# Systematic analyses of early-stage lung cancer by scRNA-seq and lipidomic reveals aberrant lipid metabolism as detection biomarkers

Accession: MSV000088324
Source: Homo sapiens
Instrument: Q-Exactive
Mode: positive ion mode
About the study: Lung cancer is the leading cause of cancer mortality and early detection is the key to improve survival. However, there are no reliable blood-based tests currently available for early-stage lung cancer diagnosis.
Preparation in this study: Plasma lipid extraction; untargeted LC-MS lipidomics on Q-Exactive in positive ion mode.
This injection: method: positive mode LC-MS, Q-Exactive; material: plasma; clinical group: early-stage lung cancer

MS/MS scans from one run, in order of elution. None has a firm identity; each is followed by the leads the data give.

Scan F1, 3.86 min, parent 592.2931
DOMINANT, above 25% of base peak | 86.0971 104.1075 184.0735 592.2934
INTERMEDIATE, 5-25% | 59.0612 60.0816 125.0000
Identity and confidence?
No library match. Formula: undetermined. Low-mass fragments fit 104.1075 C5H14NO+, 86.0971 C5H12N+, 60.0816 C3H10N+, 59.0612 C2H7N2+. Commonly read as 104.1075 (choline), though other structures fit.

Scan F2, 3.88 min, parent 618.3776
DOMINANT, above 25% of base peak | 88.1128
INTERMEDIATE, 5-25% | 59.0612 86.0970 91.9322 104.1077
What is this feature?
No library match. Formula: undetermined. Low-mass fragments fit 104.1077 C5H14NO+, 88.1128 C5H14N+, 86.0970 C5H12N+, 59.0612 C2H7N2+. Commonly read as 104.1077 (choline), though other structures fit.

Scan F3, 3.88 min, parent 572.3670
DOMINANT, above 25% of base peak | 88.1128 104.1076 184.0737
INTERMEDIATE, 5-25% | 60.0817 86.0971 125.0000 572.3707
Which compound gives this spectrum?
Ion C30H55NO7P+, likely [M+H]+ of C30H54NO7P; structure open. Estimated probability 0.85.
Annotated peaks: 60.0817 C3H10N+; 86.0971 C5H12N+; 88.1128 C5H14N+; 104.1076 C5H14NO+; 125.0000 C2H6O4P+; 184.0737 C5H15NO4P+; 572.3707 C30H55NO7P+ precursor

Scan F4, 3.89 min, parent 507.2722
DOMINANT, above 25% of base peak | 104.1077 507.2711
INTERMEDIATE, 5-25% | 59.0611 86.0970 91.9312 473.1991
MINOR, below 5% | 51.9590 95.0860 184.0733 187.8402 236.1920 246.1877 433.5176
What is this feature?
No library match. Formula: undetermined. Low-mass fragments fit 104.1077 C5H14NO+, 95.0860 C7H11+, 86.0970 C5H12N+, 59.0611 C2H7N2+. Commonly read as 104.1077 (choline), though other structures fit.

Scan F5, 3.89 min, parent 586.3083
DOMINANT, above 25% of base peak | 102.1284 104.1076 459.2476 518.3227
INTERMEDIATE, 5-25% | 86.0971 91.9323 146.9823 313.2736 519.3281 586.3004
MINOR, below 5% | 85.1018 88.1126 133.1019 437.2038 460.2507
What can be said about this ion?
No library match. Formula: undetermined. Low-mass fragments fit 104.1076 C5H14NO+, 102.1284 C6H16N+, 86.0971 C5H12N+. Commonly read as 104.1076 (choline), 86.0971 (leucine or isoleucine immonium), though other structures fit.

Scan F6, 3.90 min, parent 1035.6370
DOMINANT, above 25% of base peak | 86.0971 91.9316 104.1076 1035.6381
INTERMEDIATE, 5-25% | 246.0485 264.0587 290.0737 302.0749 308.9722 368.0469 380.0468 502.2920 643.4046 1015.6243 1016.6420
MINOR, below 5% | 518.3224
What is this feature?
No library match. Formula: undetermined. Low-mass fragments fit 104.1076 C5H14NO+, 86.0971 C5H12N+. Commonly read as 104.1076 (choline), 86.0971 (leucine or isoleucine immonium), though other structures fit.

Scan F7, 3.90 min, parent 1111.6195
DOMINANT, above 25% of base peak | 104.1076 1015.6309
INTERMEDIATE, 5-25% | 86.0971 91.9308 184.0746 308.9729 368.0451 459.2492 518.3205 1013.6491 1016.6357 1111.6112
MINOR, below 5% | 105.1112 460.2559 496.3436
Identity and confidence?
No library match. Formula: undetermined. Losses from the precursor: H3PO4 to 1013.6491. Low-mass fragments fit 104.1076 C5H14NO+, 86.0971 C5H12N+. Commonly read as 104.1076 (choline), though other structures fit.

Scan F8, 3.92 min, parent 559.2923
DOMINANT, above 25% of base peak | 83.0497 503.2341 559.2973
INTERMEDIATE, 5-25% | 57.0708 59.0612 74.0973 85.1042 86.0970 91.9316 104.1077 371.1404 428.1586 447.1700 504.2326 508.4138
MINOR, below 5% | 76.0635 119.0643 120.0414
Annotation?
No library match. Formula: undetermined. Losses from the precursor: C4H8 to 503.2341. Low-mass fragments fit 104.1077 C5H14NO+, 86.0970 C5H12N+, 74.0973 C4H12N+, 59.0612 C2H7N2+, 57.0708 C4H9+. Commonly read as 104.1077 (choline), though other structures fit.

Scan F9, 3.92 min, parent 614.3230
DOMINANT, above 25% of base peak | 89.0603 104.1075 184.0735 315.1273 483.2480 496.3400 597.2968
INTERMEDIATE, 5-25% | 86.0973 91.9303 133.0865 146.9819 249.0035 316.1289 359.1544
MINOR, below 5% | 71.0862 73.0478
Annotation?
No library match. Formula: undetermined. Losses from the precursor: NH3 to 597.2968. Low-mass fragments fit 104.1075 C5H14NO+, 89.0603 C4H9O2+, 86.0973 C5H12N+. Commonly read as 104.1075 (choline), 89.0603 (polyethylene glycol unit), though other structures fit.

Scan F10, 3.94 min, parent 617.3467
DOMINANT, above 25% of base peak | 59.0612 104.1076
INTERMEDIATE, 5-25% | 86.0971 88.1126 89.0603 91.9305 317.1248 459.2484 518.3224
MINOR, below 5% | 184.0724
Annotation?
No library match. Formula: undetermined. Low-mass fragments fit 104.1076 C5H14NO+, 89.0603 C4H9O2+, 88.1126 C5H14N+, 86.0971 C5H12N+, 59.0612 C2H7N2+. Commonly read as 104.1076 (choline), though other structures fit.

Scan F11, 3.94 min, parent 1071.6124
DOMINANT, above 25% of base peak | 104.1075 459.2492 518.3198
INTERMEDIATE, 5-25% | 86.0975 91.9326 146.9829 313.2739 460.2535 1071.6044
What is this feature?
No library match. Formula: undetermined. Low-mass fragments fit 104.1075 C5H14NO+, 86.0975 C5H12N+. Commonly read as 104.1075 (choline), 86.0975 (leucine or isoleucine immonium), though other structures fit.

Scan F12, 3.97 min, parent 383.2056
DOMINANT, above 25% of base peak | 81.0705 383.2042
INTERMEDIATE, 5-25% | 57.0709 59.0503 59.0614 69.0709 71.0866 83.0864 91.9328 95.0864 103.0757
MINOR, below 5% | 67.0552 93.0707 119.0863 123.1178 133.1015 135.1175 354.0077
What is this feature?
Likely Tributyl citrate, CCCCOC(=O)CC(O)(CC(=O)OCCCC)C(=O)OCCCC (C18H32O7, [M+Na]+). This scan alone may not settle the call. Estimated probability 0.71.
Structure candidates for C18H32O7 [M+Na]+, most likely first: Tributyl citrate, CCCCOC(=O)CC(O)(CC(=O)OCCCC)C(=O)OCCCC, p=0.71; not listed, p=0.29
Annotated peaks: 57.0709 C4H9+ from *CCCC; 59.0503 C3H7O+; 67.0552 C5H7+; 69.0709 C5H9+; 71.0866 C5H11+; 81.0705 C6H9+; 83.0864 C6H11+; 93.0707 C7H9+; 95.0864 C7H11+; 103.0757 C5H11O2+ from *C(=O)OCCCC; 119.0863 C9H11+; 123.1178 C9H15+; 133.1015 C10H13+; 135.1175 C10H15+; 383.2042 C18H32NaO7+ precursor

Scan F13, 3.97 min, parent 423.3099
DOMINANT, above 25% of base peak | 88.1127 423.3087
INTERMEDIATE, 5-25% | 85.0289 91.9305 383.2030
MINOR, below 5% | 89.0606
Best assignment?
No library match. Formula: undetermined. Low-mass fragments fit 88.1127 C5H14N+, 85.0289 C4H5O2+.

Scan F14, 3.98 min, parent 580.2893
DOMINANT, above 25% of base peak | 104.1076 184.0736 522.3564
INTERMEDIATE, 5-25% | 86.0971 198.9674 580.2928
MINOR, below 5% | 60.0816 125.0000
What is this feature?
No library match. Formula: undetermined. Low-mass fragments fit 104.1076 C5H14NO+, 86.0971 C5H12N+. Commonly read as 104.1076 (choline), though other structures fit.

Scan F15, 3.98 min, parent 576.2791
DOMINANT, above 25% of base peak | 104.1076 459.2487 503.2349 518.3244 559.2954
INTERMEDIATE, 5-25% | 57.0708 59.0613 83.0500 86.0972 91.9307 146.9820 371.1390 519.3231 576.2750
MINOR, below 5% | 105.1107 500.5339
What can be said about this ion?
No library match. Formula: undetermined. Low-mass fragments fit 104.1076 C5H14NO+, 86.0972 C5H12N+, 59.0613 C2H7N2+, 57.0708 C4H9+. Commonly read as 104.1076 (choline), though other structures fit.
